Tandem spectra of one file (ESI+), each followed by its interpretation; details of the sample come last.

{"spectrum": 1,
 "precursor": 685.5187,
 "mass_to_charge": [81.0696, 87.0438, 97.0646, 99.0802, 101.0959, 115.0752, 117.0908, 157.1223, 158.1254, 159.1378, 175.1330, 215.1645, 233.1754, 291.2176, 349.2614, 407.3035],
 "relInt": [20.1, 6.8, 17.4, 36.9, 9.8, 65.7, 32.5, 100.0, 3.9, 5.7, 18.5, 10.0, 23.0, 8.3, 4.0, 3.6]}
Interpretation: Small ions: 157.1223 C9H17O2+, 87.0438 C4H7O2+, 81.0696 C6H9+. Elutes at 12.8 min.

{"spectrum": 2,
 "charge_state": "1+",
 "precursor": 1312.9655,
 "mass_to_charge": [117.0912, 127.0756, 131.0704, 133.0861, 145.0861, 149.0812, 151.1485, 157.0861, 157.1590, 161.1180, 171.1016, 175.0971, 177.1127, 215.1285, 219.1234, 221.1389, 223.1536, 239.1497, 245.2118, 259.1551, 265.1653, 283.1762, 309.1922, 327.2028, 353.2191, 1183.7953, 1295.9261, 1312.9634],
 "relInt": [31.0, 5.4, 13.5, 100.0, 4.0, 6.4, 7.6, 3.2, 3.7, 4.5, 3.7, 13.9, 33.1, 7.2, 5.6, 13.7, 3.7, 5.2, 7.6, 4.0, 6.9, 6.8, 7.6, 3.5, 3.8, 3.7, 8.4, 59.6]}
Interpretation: Small ions: 151.1485 C11H19+, 131.0704 C6H11O3+, 127.0756 C7H11O2+, 117.0912 C6H13O2+. Elutes at 12.9 min.

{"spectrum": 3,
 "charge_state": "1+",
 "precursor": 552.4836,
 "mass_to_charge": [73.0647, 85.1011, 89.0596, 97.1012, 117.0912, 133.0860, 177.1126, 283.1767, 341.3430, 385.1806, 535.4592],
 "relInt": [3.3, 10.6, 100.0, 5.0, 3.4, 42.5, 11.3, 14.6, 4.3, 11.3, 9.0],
 "label": ["", "C6H13+", "", "C7H13+", "", "", "", "", "", "", "C30H63O7+"]}
Interpretation: Tentatively CCCCCCCCCCCCCCCCCCOCCOCCOCCOCCOCCOCCO or a related isomer (C30H62O7, [M+NH4]+). Confidence 0.65. Elutes at 13.0 min.
Structure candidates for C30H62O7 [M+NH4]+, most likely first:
  CCCCCCCCCCCCCCCCCCOCCOCCOCCOCCOCCOCCO (65%)
  other (35%)

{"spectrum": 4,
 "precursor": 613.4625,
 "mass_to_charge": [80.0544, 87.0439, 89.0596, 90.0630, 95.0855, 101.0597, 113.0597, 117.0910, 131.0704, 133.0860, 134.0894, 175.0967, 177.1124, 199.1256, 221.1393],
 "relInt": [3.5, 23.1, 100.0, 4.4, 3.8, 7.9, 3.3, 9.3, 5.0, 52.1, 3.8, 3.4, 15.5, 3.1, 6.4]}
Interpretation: Small ions: 131.0704 C6H11O3+, 117.0910 C6H13O2+, 101.0597 C5H9O2+, 89.0596 C4H9O2+, 87.0439 C4H7O2+. Possible markers: 89.0596 (polyethylene glycol unit). Elutes at 13.0 min.

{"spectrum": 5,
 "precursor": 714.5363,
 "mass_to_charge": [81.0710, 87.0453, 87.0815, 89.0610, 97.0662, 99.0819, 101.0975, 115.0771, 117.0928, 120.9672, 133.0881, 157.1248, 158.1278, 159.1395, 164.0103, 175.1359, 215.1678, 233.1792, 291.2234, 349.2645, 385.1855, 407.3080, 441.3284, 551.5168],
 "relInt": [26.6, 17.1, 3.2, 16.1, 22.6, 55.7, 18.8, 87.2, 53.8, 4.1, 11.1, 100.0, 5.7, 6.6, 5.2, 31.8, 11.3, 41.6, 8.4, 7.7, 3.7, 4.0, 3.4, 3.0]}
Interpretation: Ion formula probably C36H76NO12+. Elutes at 13.0 min.

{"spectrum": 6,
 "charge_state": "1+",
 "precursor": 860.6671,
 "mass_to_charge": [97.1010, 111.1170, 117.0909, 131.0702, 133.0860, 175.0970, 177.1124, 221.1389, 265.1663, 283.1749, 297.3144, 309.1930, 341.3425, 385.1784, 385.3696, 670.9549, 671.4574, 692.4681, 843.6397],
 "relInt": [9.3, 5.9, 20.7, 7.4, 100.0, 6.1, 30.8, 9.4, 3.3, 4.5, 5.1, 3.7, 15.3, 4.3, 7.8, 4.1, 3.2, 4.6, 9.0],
 "label": ["C7H13+", "C8H15+", "C6H13O2+", "C6H11O3+", "", "C8H15O4+", "C8H17O4+", "C10H21O5+", "", "C12H27O7+", "C20H41O+", "", "C22H45O2+", "", "", "", "", "", "C44H91O14+"]}
Interpretation: Tentatively CCCCCCCCCCCCCCCCCCOCCOCCOCCOCCOCCOCCOCCOCCOCCOCCOCCOCCOCCO or a related isomer (C44H90O14, [M+NH4]+). Confidence 0.51. Elutes at 12.8 min.
Structure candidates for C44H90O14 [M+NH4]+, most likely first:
  CCCCCCCCCCCCCCCCCCOCCOCCOCCOCCOCCOCCOCCOCCOCCOCCOCCOCCOCCO (51%)
  other (49%)

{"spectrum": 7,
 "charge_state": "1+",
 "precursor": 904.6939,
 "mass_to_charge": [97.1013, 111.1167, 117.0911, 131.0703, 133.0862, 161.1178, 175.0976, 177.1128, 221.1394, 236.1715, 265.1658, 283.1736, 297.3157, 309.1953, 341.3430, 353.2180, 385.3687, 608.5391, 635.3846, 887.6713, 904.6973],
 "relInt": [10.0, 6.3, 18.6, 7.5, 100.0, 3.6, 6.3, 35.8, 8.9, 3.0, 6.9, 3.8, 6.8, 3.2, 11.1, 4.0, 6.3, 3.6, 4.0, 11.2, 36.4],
 "label": ["C7H13+", "C8H15+", "C6H13O2+", "C6H11O3+", "", "", "", "C8H17O4+", "C10H21O5+", "", "C12H25O6+", "", "C20H41O+", "", "C22H45O2+", "", "C24H49O3+", "", "", "", "C46H98NO15+ (precursor)"]}
Interpretation: Tentatively CCCCCCCCCCCCCCCCCCOCCOCCOCCOCCOCCOCCOCCOCCOCCOCCOCCOCCOCCOCCO or a related isomer (C46H94O15, [M+NH4]+). Confidence 0.57. Elutes at 12.8 min.
Structure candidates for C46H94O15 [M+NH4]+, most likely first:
  CCCCCCCCCCCCCCCCCCOCCOCCOCCOCCOCCOCCOCCOCCOCCOCCOCCOCCOCCOCCO (57%)
  other (43%)

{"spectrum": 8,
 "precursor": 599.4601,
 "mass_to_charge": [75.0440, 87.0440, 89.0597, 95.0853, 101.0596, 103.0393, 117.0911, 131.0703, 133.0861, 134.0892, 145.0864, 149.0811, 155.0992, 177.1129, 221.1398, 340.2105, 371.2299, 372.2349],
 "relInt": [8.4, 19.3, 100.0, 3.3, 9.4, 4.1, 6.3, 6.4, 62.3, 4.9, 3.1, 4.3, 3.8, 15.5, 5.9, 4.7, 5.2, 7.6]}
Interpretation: Small ions: 131.0703 C6H11O3+, 117.0911 C6H13O2+, 101.0596 C5H9O2+, 89.0597 C4H9O2+, 87.0440 C4H7O2+, 75.0440 C3H7O2+. Possible markers: 89.0597 (polyethylene glycol unit). Elutes at 12.8 min.

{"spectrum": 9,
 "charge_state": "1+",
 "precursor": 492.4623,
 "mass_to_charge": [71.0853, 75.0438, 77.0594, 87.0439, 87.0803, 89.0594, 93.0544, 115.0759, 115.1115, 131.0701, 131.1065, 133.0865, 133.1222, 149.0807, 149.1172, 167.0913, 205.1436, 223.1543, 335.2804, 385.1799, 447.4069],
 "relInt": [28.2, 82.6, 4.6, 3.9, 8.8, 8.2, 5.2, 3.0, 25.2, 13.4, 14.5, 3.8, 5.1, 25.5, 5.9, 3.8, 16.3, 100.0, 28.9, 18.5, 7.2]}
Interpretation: Small ions: 149.1172 C7H17O3+, 133.1222 C7H17O2+, 93.0544 C3H9O3+, 89.0594 C4H9O2+, 87.0803 C5H11O+, 75.0438 C3H7O2+, 71.0853 C5H11+. Elutes at 12.9 min.

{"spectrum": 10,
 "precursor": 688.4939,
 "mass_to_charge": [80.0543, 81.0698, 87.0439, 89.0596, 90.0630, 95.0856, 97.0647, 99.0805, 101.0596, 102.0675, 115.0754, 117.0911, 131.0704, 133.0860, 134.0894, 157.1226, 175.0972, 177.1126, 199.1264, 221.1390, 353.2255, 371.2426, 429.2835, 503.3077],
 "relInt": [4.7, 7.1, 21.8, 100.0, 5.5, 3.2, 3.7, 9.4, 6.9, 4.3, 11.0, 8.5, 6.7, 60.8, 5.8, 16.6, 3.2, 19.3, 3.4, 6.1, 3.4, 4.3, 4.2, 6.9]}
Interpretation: Candidate ion formulas, none certain: C37H71NO8P+ (score 0.52, explains 86%). The first would be C37H70NO8P as [M+H]+. Under C37H71NO8P+: main product ions: 157.1226 C9H17O2+, 131.0704 C6H11O3+, 117.0911 C6H13O2+, 115.0754 C6H11O2+, 101.0596 C5H9O2+, 99.0805 C6H11O+, 87.0439 C4H7O2+, 81.0698 C6H9+. Elutes at 12.8 min.

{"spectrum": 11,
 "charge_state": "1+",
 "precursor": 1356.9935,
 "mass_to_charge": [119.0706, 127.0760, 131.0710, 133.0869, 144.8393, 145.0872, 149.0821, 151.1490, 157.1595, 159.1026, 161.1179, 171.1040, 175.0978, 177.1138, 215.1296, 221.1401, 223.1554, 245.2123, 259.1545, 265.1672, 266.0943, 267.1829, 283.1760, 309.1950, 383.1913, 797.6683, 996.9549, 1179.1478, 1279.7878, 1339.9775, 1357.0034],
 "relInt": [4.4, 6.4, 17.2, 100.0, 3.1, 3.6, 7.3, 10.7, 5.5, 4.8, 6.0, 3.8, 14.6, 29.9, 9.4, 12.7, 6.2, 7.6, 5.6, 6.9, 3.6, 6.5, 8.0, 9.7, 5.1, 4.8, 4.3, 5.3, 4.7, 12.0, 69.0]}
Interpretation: Small ions: 161.1179 C8H17O3+, 157.1595 C10H21O+, 149.0821 C7H9N4+, 131.0710 C6H11O3+, 127.0760 C7H11O2+. Elutes at 12.8 min.

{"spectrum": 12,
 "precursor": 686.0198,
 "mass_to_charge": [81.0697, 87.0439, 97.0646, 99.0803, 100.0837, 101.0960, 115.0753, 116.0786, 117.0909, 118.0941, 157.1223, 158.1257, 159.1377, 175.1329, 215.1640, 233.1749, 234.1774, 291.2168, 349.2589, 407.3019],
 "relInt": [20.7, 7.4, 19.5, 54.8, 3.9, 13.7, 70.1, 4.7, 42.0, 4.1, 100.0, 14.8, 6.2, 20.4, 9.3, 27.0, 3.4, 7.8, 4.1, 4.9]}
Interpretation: Small ions: 157.1223 C9H17O2+, 117.0909 C6H13O2+, 115.0753 C6H11O2+, 101.0960 C6H13O+, 99.0803 C6H11O+, 97.0646 C6H9O+, 87.0439 C4H7O2+, 81.0697 C6H9+. Elutes at 12.8 min.

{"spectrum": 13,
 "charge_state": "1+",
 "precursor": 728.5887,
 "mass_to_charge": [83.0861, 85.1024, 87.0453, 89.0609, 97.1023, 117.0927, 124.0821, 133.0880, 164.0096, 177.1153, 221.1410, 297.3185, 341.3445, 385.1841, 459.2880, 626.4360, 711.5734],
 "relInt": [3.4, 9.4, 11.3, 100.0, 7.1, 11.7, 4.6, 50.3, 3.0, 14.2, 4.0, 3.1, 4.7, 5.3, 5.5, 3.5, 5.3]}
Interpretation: The ion is C38H82NO11+. A better scan would help confirm this. Elutes at 12.9 min.

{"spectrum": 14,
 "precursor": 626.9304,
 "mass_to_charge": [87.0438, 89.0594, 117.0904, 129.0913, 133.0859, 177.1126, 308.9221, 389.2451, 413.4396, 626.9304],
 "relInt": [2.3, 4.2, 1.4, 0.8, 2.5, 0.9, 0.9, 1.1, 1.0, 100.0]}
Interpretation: Small ions: 129.0913 C7H13O2+, 89.0594 C4H9O2+, 87.0438 C4H7O2+. Possible markers: 89.0594 (polyethylene glycol unit). Elutes at 13.0 min.

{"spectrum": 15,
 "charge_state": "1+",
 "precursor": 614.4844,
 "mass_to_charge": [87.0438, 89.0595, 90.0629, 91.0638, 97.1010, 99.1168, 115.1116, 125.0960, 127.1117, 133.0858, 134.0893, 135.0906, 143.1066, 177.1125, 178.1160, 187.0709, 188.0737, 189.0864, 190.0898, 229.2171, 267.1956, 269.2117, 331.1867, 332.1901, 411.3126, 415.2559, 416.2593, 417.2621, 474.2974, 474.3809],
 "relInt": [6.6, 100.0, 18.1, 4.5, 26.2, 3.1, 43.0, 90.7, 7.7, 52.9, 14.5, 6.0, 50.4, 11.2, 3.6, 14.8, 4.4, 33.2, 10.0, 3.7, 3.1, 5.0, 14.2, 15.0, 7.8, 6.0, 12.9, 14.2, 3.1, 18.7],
 "label": ["C4H7O2+", "C4H9O2+", "", "", "C7H13+", "", "C7H15O+", "C8H13O+", "C8H15O+", "", "", "", "C8H15O2+", "C8H17O4+", "", "", "", "", "", "", "", "C16H29O3+", "", "", "", "C18H39O10+", "", "", "", ""]}
Interpretation: Ion C31H68NO10+, likely [M+NH4]+ of C31H64O10; structure open. Confidence 0.84. Elutes at 12.9 min.

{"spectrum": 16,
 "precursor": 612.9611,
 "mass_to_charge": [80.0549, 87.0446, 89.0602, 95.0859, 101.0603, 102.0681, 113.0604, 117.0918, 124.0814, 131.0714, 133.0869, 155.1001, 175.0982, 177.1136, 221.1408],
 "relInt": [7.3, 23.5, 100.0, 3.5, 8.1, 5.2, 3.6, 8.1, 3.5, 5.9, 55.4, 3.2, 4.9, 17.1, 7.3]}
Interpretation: Small ions: 117.0918 C6H13O2+, 101.0603 C5H9O2+, 89.0602 C4H9O2+, 87.0446 C4H7O2+. Possible markers: 89.0602 (polyethylene glycol unit). Elutes at 13.0 min.

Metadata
Organism or sample type: Escherichia coli
Instrument: Orbitrap ID-X
Preparation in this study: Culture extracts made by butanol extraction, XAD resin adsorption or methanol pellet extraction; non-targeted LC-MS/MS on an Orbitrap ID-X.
This injection: method: Orbitrap ID-X LC-MS/MS; extract: XAD resin
Study: Non-targeted LC-MS/MS of culture extract of heterologous lasso peptide production strains
Keywords: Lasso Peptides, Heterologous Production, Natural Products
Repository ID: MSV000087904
